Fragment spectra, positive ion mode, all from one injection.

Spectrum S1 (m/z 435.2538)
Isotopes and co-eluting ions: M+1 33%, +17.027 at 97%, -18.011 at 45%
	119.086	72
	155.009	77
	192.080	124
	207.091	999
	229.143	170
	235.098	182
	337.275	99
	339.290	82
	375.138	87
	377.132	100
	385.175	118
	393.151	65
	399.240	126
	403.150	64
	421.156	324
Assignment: Composition C21H40O7P+; not identified further. A better scan would help confirm this. Some main peaks are unassigned, so the spectrum may be mixed. RT = 220 s Energy setting: 20.

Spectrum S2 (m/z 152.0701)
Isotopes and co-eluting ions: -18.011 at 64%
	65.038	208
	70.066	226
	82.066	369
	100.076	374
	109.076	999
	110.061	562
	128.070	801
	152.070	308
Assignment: Composition C8H10NO2+; not identified further. A better scan would help confirm this. RT = 229 s Energy setting: 20.

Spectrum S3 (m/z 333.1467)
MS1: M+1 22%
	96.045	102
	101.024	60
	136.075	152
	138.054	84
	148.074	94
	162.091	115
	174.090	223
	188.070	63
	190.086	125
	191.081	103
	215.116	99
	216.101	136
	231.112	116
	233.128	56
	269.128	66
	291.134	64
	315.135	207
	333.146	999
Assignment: Tentative composition C17H21N2O5+. RT = 210 s Energy setting: 20.
Assigned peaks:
- 96.045 C5H6NO+
- 101.024 C4H5O3+
- 136.075 C8H10NO+
- 138.054 C7H8NO2+
- 148.074 C9H10NO+
- 162.091 C10H12NO+
- 174.090 C11H12NO+
- 188.070 C11H10NO2+
- 190.086 C11H12NO2+
- 191.081 C10H11N2O2+
- 215.116 C13H15N2O+
- 216.101 C13H14NO2+
- 231.112 C13H15N2O2+
- 233.128 C13H17N2O2+
- 269.128 C16H17N2O2+ (CH2O2 + H2O lost)
- 291.134 C15H19N2O4+ (C2H2O lost)
- 315.135 C17H19N2O4+ (H2O lost)
- 333.146 precursor

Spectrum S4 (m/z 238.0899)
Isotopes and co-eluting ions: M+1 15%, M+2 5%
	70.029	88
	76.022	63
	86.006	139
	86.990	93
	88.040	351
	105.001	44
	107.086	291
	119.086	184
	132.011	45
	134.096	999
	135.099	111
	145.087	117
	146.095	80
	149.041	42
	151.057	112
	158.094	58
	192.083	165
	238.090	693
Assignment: [M+H]+ of C12H15NO2S; a weak lead is 2-(3,4-dimethylphenyl)-1,3-thiazolidine-4-carboxylic acid, Cc1ccc(C2NC(C(=O)O)CS2)cc1C or something close to it. RT = 210 s Energy setting: 20.
Assigned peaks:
- 70.029 C3H4NO+
- 76.022 C2H6NS+
- 86.006 C3H4NS+
- 86.990 C3H3OS+
- 88.040 C3H6NO2+
- 105.001 C3H5O2S+
- 107.086 C8H11+
- 119.086 C9H11+
- 132.011 C4H6NO2S+
- 134.096 C9H12N+
- 146.095 C10H12N+ (C2H4O2S lost)
- 149.041 C9H9S+ (C3H7NO2 lost)
- 151.057 C9H11S+ (C3H5NO2 lost)
- 192.083 C11H14NS+ (CH2O2 lost)
- 238.090 precursor
Possible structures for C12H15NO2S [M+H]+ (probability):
- 2-(3,5-dimethylphenyl)-1,3-thiazolidine-4-carboxylic acid, Cc1cc(C)cc(C2NC(C(=O)O)CS2)c1, p=30%
- 2-(3,4-dimethylphenyl)-1,3-thiazolidine-4-carboxylic acid, Cc1ccc(C2NC(C(=O)O)CS2)cc1C, p=27%
- 2-(2,5-dimethylphenyl)-1,3-thiazolidine-4-carboxylic acid, Cc1ccc(C)c(C2NC(C(=O)O)CS2)c1, p=3%
- other, p=40%

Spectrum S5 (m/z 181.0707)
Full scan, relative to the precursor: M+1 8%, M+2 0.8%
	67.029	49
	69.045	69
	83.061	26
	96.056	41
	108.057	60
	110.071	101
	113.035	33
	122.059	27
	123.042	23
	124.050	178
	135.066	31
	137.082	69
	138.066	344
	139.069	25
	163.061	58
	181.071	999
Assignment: [M+H]+ of C7H8N4O2; a weak lead is Theobromine, Cn1cnc2c1c(=O)[nH]c(=O)n2C or something close to it. RT = 233 s Energy setting: 20.
Assigned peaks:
- 67.029 C3H3N2+
- 69.045 C3H5N2+
- 83.061 C4H7N2+ (C3H2N2O2 lost)
- 96.056 C4H6N3+ (C3H3NO2 lost)
- 108.057 C5H6N3+ (C2H3NO2 lost)
- 110.071 C5H8N3+ (C2HNO2 lost)
- 113.035 C4H5N2O2+ (C3H4N2 lost)
- 124.050 C5H6N3O+ (C2H3NO lost)
- 135.066 C6H7N4+ (CH2O2 lost)
- 137.082 C6H9N4+ (CO2 lost)
- 138.066 C6H8N3O+ (HNCO lost)
- 163.061 C7H7N4O+ (H2O lost)
- 181.071 precursor
Possible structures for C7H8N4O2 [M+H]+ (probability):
- Theobromine, Cn1cnc2c1c(=O)[nH]c(=O)n2C, p=28%
- 3,7-dimethyl-9H-purine-6,8-dione, Cn1cnc(=O)c2c1[nH]c(=O)n2C, p=13%
- 1,6-dimethylimidazo[1,2-a][1,3,5]triazine-2,4-dione, Cc1cnc2n(C)c(=O)[nH]c(=O)n12, p=9%
- 1,7-dimethyl-9H-purine-6,8-dione, Cn1cnc2[nH]c(=O)n(C)c2c1=O, p=6%
- Cn1c(O)nc2c1cnc(=O)n2C (in silico), p=6%
- other, p=38%

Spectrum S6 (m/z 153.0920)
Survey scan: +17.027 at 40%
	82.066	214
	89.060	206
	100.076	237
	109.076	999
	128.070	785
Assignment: Composition C9H13O2+; not identified further. A better scan would help confirm this. Some main peaks are unassigned, so the spectrum may be mixed. RT = 213 s Energy setting: 20.

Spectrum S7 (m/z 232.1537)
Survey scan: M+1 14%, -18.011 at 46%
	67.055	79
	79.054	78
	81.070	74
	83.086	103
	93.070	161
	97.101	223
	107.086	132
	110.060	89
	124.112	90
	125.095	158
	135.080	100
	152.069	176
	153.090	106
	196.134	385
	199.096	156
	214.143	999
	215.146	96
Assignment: Composition C11H22NO4+; not identified further. A better scan would help confirm this. RT = 225 s Energy setting: 20.
Assigned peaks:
- 67.055 C5H7+
- 79.054 C6H7+
- 81.070 C6H9+
- 83.086 C6H11+
- 93.070 C7H9+
- 97.101 C7H13+
- 107.086 C8H11+
- 110.060 C6H8NO+
- 124.112 C8H14N+
- 125.095 C8H13O+
- 135.080 C9H11O+ (C2H11NO3 lost)
- 152.069 C8H10NO2+ (C3H12O2 lost)
- 153.090 C9H13O2+ (C2H9NO2 lost)
- 196.134 C11H18NO2+ (2 H2O lost)
- 214.143 C11H20NO3+ (H2O lost)

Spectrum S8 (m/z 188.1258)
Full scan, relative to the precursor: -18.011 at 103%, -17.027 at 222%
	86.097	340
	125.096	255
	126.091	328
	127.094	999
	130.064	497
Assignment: Tentative composition C9H18NO3+. This ion alone may not settle the call. RT = 216 s Energy setting: 20.
Assigned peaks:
- 86.097 C5H12N+
- 125.096 C8H13O+ (CH5NO2 lost)
- 126.091 C7H12NO+ (C2H6O2 lost)

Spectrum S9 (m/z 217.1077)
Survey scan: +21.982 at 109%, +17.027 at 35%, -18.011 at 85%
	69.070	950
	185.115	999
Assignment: Composition C10H17O5+; not identified further. A better scan would help confirm this. Some main peaks are unassigned, so the spectrum may be mixed. RT = 235 s Energy setting: 20.

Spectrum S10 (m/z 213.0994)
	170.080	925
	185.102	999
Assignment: [M+H]+ of C8H12N4O3, probably CN(C=O)c1c(N)n(C)c(=O)n(C)c1=O. RT = 235 s Energy setting: 20.
Assigned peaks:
- 185.102 C7H13N4O2+ (CO lost)
Possible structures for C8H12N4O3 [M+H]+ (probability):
- CN(C=O)c1c(N)n(C)c(=O)n(C)c1=O, p=72%
- other, p=28%

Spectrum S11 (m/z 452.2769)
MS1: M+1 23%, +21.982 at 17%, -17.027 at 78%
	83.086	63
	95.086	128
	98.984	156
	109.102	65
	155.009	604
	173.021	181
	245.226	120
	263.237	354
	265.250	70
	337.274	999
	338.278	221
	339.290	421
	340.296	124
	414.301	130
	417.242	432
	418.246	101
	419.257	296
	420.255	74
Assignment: Tentative composition C21H43NO7P+. RT = 228 s Energy setting: 20.
Assigned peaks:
- 83.086 C6H11+
- 95.086 C7H11+
- 98.984 H4O4P+
- 109.102 C8H13+
- 155.009 C3H8O5P+
- 173.021 C3H10O6P+
- 245.226 C18H29+
- 263.237 C18H31O+
- 265.250 C18H33O+
- 417.242 C21H38O6P+ (H2O + NH3 lost)
- 420.255 C20H39NO6P+ (CH4O lost)

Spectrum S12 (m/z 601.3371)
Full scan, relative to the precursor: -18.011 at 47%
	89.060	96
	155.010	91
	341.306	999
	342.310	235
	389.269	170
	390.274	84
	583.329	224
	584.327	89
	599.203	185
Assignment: Probably LPI 18:0, C27H53O12P, as [M+H]+. RT = 229 s Energy setting: 20.
Assigned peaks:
- 89.060 C4H9O2+
- 155.010 C3H8O5P+
- 341.306 C21H41O3+
- 389.269 C24H37O4+
- 583.329 C27H52O11P+ (H2O lost)

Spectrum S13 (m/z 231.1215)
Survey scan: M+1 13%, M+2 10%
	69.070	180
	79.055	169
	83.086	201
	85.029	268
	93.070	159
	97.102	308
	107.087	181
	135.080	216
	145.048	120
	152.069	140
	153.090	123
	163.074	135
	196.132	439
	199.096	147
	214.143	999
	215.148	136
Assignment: Tentative composition C11H19O5+. This ion alone may not settle the call. RT = 234 s Energy setting: 20.
Assigned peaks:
- 69.070 C5H9+
- 79.055 C6H7+
- 83.086 C6H11+
- 85.029 C4H5O2+
- 93.070 C7H9+
- 97.102 C7H13+
- 107.087 C8H11+
- 135.080 C9H11O+ (C2H8O4 lost)
- 145.048 C6H9O4+ (C5H10O lost)
- 153.090 C9H13O2+ (C2H6O3 lost)
- 163.074 C10H11O2+ (CH8O3 lost)
- 199.096 C10H15O4+ (CH4O lost)

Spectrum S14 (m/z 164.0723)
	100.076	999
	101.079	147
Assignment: Tentative composition C6H14NO2S+. RT = 238 s Energy setting: 20.
Assigned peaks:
- 100.076 C5H10NO+ (CH4OS lost)

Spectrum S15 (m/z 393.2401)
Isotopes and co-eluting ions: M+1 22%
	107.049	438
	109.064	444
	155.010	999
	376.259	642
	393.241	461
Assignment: [M+H]+ of C19H37O6P; a weak lead is CPA(16:0/0:0), CCCCCCCCCCCCCCCC(=O)OCC1COP(=O)(O)O1 or something close to it. RT = 229 s Energy setting: 20.
Assigned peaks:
- 107.049 C7H7O+
- 109.064 C7H9O+
- 155.010 C3H8O5P+
- 393.241 precursor
Possible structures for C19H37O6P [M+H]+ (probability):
- CPA(16:0/0:0), CCCCCCCCCCCCCCCC(=O)OCC1COP(=O)(O)O1, p=66%
- other, p=34%

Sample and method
Species: Homo sapiens
MS platform: Bruker Impact II QqTOF
Run details: clinical group: compensated NAFLD-related cirrhosis; material: serum; method: HILIC; SeQuant ZIC-pHILIC Column; Bruker Impact II QqTOF; chromatography: HILIC; SeQuant ZIC-pHILIC Column
Study: Cirrhosis-related metabolomics study
Accession: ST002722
